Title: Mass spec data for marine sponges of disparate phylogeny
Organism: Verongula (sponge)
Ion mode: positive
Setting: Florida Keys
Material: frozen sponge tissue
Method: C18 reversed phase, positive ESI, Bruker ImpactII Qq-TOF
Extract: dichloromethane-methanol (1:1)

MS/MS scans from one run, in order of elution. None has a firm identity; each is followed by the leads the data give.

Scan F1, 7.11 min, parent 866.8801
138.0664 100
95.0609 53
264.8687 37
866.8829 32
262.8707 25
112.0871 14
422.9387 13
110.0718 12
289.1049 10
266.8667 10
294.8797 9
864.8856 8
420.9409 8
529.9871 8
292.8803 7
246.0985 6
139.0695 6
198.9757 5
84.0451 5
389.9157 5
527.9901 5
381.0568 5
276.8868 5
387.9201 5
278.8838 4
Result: Fragments with one fitting formula: 138.0664 C6H8N3O+, 112.0871 C5H10N3+, 95.0609 C5H7N2+, 84.0451 C4H6NO+.

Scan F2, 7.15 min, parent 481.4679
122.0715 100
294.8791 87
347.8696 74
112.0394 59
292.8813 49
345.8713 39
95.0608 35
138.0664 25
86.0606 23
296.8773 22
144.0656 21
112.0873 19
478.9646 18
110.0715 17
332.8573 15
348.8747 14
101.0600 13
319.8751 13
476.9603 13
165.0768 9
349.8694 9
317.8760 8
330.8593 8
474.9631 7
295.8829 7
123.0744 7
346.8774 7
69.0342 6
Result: Fragments with one fitting formula: 144.0656 C6H10NO3+, 138.0664 C6H8N3O+, 122.0715 C6H8N3+, 112.0873 C5H10N3+, 112.0394 C5H6NO2+, 110.0715 C5H8N3+, 101.0600 C5H9O2+, 95.0608 C5H7N2+, 86.0606 C4H8NO+, 69.0342 C4H5O+.

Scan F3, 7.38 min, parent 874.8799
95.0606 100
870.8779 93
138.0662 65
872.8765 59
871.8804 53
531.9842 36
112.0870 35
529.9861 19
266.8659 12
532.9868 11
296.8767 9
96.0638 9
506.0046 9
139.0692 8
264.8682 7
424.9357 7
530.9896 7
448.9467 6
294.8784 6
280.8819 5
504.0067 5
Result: Fragments with one fitting formula: 138.0662 C6H8N3O+, 112.0870 C5H10N3+, 95.0606 C5H7N2+.

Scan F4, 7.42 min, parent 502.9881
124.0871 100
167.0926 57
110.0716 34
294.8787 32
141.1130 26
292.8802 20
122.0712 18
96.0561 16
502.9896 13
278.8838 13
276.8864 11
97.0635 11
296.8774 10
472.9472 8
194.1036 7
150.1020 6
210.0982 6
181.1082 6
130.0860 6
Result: Fragments with one fitting formula: 124.0871 C6H10N3+, 122.0712 C6H8N3+, 110.0716 C5H8N3+.

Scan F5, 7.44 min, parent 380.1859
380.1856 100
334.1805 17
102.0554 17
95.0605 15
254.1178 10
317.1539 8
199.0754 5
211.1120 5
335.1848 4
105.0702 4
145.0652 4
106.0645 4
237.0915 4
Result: Candidate ion formulas, none certain: C15H30N3O6S+ (88% of fragment height). Neutral losses: CH2O2 to 334.1805. Fragments with one fitting formula: 105.0702 C8H9+, 102.0554 C4H8NO2+, 95.0605 C5H7N2+.

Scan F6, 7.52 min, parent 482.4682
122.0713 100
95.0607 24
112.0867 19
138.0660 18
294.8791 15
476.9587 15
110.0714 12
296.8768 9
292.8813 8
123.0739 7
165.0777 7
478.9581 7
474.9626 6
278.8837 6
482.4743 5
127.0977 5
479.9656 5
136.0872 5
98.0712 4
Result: Candidate ion formulas, none certain: C29H60N3O2+ (49% of fragment height). Fragments with one fitting formula: 138.0660 C6H8N3O+, 122.0713 C6H8N3+, 112.0867 C5H10N3+, 110.0714 C5H8N3+, 95.0607 C5H7N2+.

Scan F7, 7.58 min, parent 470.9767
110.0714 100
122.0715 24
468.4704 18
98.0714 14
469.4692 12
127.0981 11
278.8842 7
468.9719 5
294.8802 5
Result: Fragments with one fitting formula: 127.0981 C5H11N4+, 122.0715 C6H8N3+, 110.0714 C5H8N3+, 98.0714 C4H8N3+.

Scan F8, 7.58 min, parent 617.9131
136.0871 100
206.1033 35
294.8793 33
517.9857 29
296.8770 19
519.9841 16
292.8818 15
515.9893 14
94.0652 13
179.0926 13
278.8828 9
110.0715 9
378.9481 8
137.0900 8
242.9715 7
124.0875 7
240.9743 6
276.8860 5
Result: Fragments with one fitting formula: 136.0871 C7H10N3+, 110.0715 C5H8N3+, 94.0652 C6H8N+.

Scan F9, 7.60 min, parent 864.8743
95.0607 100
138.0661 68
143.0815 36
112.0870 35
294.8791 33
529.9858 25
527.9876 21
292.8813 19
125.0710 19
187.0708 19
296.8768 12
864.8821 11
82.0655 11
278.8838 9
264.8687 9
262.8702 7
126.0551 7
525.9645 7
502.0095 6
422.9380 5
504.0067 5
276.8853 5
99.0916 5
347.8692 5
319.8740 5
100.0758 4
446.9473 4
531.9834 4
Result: Fragments with one fitting formula: 143.0815 C6H11N2O2+, 138.0661 C6H8N3O+, 112.0870 C5H10N3+, 95.0607 C5H7N2+, 82.0655 C5H8N+.

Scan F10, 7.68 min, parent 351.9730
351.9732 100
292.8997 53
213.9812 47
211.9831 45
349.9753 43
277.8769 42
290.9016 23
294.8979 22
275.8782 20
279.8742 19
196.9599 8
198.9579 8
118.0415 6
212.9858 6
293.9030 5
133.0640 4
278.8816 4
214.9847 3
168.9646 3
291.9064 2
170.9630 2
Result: Likely inorganic or metal-containing ion. Estimated probability 0.80.

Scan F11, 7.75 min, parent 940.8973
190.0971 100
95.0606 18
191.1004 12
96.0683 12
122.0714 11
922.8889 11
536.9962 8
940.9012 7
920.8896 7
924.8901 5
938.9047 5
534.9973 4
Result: Neutral losses: H2O to 922.8889. Fragments with one fitting formula: 122.0714 C6H8N3+, 95.0606 C5H7N2+.

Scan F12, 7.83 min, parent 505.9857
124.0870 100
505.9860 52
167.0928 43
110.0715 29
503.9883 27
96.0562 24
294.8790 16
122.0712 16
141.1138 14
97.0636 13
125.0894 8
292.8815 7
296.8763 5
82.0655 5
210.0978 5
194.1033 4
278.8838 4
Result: Fragments with one fitting formula: 141.1138 C6H13N4+, 124.0870 C6H10N3+, 122.0712 C6H8N3+, 110.0715 C5H8N3+, 82.0655 C5H8N+.

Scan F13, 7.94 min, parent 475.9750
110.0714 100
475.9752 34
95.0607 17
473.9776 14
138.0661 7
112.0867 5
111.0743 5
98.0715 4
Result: Fragments with one fitting formula: 138.0661 C6H8N3O+, 110.0714 C5H8N3+, 95.0607 C5H7N2+.

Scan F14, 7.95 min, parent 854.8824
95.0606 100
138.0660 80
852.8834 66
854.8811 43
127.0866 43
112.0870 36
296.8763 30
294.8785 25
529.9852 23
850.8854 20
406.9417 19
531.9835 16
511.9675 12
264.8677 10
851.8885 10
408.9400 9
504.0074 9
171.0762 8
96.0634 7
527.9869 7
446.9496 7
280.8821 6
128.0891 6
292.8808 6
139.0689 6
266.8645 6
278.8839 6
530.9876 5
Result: Fragments with one fitting formula: 171.0762 C7H11N2O3+, 138.0660 C6H8N3O+, 112.0870 C5H10N3+, 95.0606 C5H7N2+.

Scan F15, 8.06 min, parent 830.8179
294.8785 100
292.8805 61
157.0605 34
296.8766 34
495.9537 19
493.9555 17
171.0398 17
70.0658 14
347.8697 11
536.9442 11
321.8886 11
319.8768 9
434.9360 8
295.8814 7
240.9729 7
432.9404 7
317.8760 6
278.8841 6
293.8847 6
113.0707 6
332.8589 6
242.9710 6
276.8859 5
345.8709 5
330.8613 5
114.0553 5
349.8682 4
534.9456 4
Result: Fragments with one fitting formula: 171.0398 C6H7N2O4+, 157.0605 C6H9N2O3+, 113.0707 C5H9N2O+, 70.0658 C4H8N+.

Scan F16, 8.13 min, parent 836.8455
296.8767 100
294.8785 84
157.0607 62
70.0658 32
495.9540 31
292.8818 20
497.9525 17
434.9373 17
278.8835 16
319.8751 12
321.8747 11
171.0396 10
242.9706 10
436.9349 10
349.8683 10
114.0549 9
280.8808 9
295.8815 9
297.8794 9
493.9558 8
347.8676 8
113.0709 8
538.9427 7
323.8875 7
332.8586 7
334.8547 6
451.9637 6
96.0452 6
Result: Fragments with one fitting formula: 157.0607 C6H9N2O3+, 114.0549 C5H8NO2+, 113.0709 C5H9N2O+, 96.0452 C5H6NO+, 70.0658 C4H8N+.

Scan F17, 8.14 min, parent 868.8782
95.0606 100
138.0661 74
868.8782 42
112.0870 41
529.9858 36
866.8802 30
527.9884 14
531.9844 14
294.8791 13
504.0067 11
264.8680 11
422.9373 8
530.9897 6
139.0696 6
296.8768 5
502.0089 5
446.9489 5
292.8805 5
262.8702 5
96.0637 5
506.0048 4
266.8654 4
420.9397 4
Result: Fragments with one fitting formula: 138.0661 C6H8N3O+, 112.0870 C5H10N3+, 95.0606 C5H7N2+.

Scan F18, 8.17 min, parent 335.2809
110.0713 100 C5H8N3+
335.2802 61 precursor
98.0714 8 C4H8N3+
111.0751 7
197.9689 5
Result: Best ion formula, uncertain: C19H35N4O+. Estimated probability 0.62.

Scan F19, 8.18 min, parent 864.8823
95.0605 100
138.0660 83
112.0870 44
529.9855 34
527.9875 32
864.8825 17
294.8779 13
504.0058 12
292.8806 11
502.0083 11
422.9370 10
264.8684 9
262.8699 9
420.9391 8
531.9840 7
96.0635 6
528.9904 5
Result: Fragments with one fitting formula: 138.0660 C6H8N3O+, 112.0870 C5H10N3+, 95.0605 C5H7N2+.
